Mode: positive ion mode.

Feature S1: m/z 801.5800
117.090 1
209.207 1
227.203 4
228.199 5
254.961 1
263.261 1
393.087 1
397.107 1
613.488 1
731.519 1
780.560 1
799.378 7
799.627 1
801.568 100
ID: Ion formula probably C42H82NaO12+. Another ion of the same compound would help confirm this. RT 836 s.

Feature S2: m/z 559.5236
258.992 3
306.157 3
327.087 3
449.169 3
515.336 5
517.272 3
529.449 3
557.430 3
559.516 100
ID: Ion formula probably C34H68N2NaO2+. Another ion of the same compound would help confirm this. RT 837 s.

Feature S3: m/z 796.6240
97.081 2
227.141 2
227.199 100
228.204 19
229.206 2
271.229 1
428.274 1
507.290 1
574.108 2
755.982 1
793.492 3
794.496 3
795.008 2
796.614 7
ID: [M+NH4]+ of C42H82O12; a weak lead is CCCCCCCCCCCC(=O)OCCOCCOCCOCCOCCOCCOCCOCCOCCOC(=O)CCCCCCCCCCC or something close to it. This scan alone may not settle the call. Confidence 0.52. RT 840 s.
Candidates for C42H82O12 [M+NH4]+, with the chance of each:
CCCCCCCCCCCC(=O)OCCOCCOCCOCCOCCOCCOCCOCCOCCOC(=O)CCCCCCCCCCC: 0.52
CCCCCCCCCCCCCC(=O)OCCOCCOCCOCCOCCOCCOCCOCCOCCOC(=O)CCCCCCCCC (in silico): 0.03
other: 0.45
Peaks:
796.614 C42H86NO12+ (precursor)
227.199 C14H27O2+

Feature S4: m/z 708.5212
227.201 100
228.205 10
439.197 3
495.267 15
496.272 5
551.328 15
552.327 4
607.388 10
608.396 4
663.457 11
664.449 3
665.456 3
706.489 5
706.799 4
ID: Ranked ion formulas (unconfirmed): C44H70NO6+, score 0.17. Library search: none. RT 846 s.

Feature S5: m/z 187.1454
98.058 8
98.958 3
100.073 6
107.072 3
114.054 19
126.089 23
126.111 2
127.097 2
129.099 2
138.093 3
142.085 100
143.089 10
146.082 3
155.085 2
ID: Ranked ion formulas (unconfirmed): C9H19N2O2+, score 0.15. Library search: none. RT 854 s.

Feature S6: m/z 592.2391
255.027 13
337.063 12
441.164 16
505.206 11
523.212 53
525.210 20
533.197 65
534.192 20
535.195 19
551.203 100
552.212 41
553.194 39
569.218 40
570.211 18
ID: Ranked ion formulas (unconfirmed): C29H38NO12+, score 0.24. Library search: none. RT 857 s.

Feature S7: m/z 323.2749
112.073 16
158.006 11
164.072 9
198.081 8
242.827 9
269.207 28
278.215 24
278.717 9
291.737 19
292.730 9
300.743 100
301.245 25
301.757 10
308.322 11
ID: Precursor loses C2H7N to 278.215. No confident formula. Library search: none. RT 861 s.

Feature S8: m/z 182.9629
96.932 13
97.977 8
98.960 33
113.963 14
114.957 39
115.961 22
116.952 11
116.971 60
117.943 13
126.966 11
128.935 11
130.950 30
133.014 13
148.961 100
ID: Reads as inorganic or metal-containing ion. This scan alone may not settle the call. Confidence 0.78. RT 869 s.

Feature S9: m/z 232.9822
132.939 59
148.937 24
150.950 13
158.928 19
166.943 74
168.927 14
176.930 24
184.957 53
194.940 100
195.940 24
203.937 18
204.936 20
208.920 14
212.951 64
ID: Reads as inorganic or metal-containing ion. This scan alone may not settle the call. Confidence 0.78. RT 953 s.

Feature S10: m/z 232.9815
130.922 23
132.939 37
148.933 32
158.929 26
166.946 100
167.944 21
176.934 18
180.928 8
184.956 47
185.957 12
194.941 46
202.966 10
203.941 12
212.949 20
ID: Reads as inorganic or metal-containing ion. Confidence 0.80. RT 955 s.

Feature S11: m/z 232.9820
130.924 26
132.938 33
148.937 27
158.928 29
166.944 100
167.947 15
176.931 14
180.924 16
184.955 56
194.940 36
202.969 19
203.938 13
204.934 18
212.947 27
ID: Reads as inorganic or metal-containing ion. Confidence 0.80. RT 988 s.

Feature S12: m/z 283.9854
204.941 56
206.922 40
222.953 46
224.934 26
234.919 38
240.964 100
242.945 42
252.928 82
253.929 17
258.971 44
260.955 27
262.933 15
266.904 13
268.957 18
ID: Reads as inorganic or metal-containing ion. Confidence 0.80. RT 1079 s.

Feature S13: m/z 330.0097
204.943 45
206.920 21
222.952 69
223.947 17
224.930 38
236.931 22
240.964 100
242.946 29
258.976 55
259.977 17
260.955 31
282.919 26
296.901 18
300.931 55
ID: Reads as inorganic or metal-containing ion. Confidence 0.80. RT 1080 s.

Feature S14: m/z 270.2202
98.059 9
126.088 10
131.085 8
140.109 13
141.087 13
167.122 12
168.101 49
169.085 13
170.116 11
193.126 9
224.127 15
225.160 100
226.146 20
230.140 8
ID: Ion formula probably C14H28N3O2+. This scan alone may not settle the call. Confidence 0.68. RT 1159 s.
Peaks:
225.160 C12H21N2O2+ (C2H7N lost)
170.116 C9H16NO2+
168.101 C9H14NO2+
131.085 C10H11+
98.059 C5H8NO+

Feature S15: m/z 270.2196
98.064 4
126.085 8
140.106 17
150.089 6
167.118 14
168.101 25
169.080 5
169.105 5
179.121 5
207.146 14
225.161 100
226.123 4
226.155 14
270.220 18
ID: Ion formula probably C14H28N3O2+. This scan alone may not settle the call. Confidence 0.85. RT 1193 s.
Peaks:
270.220 C14H28N3O2+ (precursor)
226.155 C11H20N3O2+ (C3H8 lost)
225.161 C12H21N2O2+ (C2H7N lost)
168.101 C9H14NO2+
167.118 C9H15N2O+
140.106 C8H14NO+

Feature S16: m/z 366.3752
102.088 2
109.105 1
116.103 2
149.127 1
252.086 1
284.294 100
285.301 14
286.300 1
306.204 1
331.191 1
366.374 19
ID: [M+H]+ of C24H47NO; probably N-cyclohexyloctadecanamide, CCCCCCCCCCCCCCCCCC(=O)NC1CCCCC1 or a near isomer. Likely class: Fatty Acyls. Confidence 0.78. RT 1196 s.
Candidates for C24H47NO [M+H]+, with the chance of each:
N-cyclohexyloctadecanamide, CCCCCCCCCCCCCCCCCC(=O)NC1CCCCC1: 0.78
other: 0.22
Peaks:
366.374 C24H48NO+ (precursor)
284.294 C18H38NO+ (C6H10 lost)

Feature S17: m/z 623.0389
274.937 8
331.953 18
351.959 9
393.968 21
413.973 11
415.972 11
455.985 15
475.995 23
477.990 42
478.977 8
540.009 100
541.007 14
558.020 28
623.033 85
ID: Reads as inorganic or metal-containing ion. This scan alone may not settle the call. Confidence 0.68. RT 1226 s.

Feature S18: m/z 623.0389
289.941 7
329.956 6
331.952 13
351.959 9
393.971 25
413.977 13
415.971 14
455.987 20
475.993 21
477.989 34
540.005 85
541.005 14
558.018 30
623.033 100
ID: Reads as inorganic or metal-containing ion. This scan alone may not settle the call. Confidence 0.54. RT 1235 s.

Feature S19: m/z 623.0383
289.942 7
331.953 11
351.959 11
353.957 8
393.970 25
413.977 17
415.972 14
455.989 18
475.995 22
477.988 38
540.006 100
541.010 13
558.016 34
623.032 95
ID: Reads as inorganic or metal-containing ion. This scan alone may not settle the call. Confidence 0.66. RT 1237 s.

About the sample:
Acquired on: maXis
This injection: run type: standard; material: viscosin
Study: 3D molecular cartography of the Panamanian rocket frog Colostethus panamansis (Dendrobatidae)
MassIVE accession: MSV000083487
